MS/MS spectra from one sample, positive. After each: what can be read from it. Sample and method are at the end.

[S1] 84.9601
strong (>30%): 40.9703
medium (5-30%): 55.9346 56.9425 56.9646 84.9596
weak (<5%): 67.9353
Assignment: Reads as inorganic or metal-containing ion.

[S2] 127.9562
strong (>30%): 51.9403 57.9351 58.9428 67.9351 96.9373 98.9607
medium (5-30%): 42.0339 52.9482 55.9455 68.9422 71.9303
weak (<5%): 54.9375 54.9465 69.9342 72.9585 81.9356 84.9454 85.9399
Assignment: Reads as inorganic or metal-containing ion.

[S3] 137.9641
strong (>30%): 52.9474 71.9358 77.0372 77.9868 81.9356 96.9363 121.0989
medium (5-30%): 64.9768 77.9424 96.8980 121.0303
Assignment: Reads as inorganic or metal-containing ion.

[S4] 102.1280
strong (>30%): 46.0659 [C2H8N+] 58.0657 [C3H8N+] 74.0966 [C4H12N+] 102.1277 [C6H16N+ (precursor)]
medium (5-30%): 41.0390 [C3H5+] 44.0503 [C2H6N+] 57.0697 [C4H9+] 57.9351 72.0810 [C4H10N+] 73.9376
weak (<5%): 43.0546 46.0295 67.9344 72.9360 74.0612 84.9384
Assignment: [M+H]+ of C6H15N, probably Triethylamine, CCN(CC)CC. Likely class: Organonitrogen compounds.
Candidates for C6H15N [M+H]+, with the chance of each: 0.80 Triethylamine, CCN(CC)CC | 0.20 not listed

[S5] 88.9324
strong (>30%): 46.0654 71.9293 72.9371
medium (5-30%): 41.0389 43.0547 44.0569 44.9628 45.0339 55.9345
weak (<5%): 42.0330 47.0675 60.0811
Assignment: Probably not a sample metabolite as such: iron adduct ion, FeHO2+.

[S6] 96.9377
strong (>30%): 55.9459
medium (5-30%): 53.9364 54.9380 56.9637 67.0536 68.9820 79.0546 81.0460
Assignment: Reads as inorganic or metal-containing ion.

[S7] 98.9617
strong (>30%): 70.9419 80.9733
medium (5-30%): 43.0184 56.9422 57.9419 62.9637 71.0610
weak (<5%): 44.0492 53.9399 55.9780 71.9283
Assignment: Reads as inorganic or metal-containing ion.

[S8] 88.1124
strong (>30%): 41.0392 [C3H5+] 43.0549 [C3H7+] 46.0658 [C2H8N+]
medium (5-30%): 44.0501 [C2H6N+] 55.9347 60.0816 [C3H10N+] 88.1120 [C5H14N+ (precursor)]
weak (<5%): 43.0174 55.9567 58.0645 59.9297
Assignment: C5H14N+; most likely C5H13N as [M+H]+. No structure assigned. Likely class: Organonitrogen compounds.
Candidates for C5H13N [M+H]+, with the chance of each: 0.16 N-ethylpropan-1-amine, CCCNCC | 0.08 N,N-dimethylpropan-1-amine, CCCN(C)C | 0.04 N-ethylpropan-2-amine, CCNC(C)C | 0.03 methanidyl-methyl-propan-2-ylazanium, [CH2-][NH+](C)C(C)C | 0.69 not listed

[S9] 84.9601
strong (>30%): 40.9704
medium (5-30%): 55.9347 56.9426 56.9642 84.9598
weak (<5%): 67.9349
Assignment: Reads as inorganic or metal-containing ion.

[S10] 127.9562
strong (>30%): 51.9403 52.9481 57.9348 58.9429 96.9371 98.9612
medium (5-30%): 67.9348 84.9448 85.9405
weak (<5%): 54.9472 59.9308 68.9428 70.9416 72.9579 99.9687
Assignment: Reads as inorganic or metal-containing ion.

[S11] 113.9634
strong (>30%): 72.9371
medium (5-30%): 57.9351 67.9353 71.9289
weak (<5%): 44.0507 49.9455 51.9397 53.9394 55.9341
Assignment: Reads as inorganic or metal-containing ion.

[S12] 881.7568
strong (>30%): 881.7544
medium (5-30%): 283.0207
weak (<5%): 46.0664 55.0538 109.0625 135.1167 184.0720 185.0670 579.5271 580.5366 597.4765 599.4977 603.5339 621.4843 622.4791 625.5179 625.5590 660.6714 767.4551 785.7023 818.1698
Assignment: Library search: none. No formula scored well. By mass alone: 135.1167 C10H15+, 55.0538 C4H7+.

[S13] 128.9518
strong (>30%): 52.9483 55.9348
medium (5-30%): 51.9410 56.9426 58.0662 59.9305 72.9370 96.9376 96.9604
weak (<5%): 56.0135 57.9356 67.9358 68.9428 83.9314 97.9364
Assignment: Reads as inorganic or metal-containing ion.

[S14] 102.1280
strong (>30%): 46.0656 [C2H8N+] 58.0656 [C3H8N+] 74.0961 [C4H12N+] 102.1277 [C6H16N+ (precursor)]
medium (5-30%): 41.0389 [C3H5+] 44.0495 [C2H6N+] 46.0304 57.0702 [C4H9+] 57.9350 72.0810 [C4H10N+] 73.9364
weak (<5%): 43.0547 59.0725 60.0819 67.9348 69.9444 73.0874 74.0605
Assignment: [M+H]+ of C6H15N, probably Triethylamine, CCN(CC)CC. Likely class: Organonitrogen compounds.
Candidates for C6H15N [M+H]+, with the chance of each: 0.80 Triethylamine, CCN(CC)CC | 0.20 not listed

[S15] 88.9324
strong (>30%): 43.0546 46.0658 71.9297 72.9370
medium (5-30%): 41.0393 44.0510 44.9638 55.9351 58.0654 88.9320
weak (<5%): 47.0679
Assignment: Probably not a sample metabolite as such: iron adduct ion, FeHO2+.

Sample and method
Organism or sample type: Homo sapiens
Instrument: 6545 Q-TOF LC/MS
Study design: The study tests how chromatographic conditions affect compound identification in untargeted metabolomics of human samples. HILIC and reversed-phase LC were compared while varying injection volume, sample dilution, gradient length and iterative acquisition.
Sample metadata: dose: 05 uL injection
Title: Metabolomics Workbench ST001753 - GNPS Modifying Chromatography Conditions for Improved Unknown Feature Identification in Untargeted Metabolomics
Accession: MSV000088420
